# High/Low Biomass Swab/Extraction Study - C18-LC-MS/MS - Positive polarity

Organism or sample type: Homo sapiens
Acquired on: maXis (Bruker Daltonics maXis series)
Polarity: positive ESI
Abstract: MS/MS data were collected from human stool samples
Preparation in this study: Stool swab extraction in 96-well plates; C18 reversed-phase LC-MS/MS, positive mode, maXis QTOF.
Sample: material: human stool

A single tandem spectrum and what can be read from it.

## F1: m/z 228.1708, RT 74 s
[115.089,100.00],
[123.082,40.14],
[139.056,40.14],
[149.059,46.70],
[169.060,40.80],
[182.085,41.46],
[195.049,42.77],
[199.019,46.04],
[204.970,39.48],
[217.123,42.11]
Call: Low-mass fragments fit 123.082 C8H11O+.
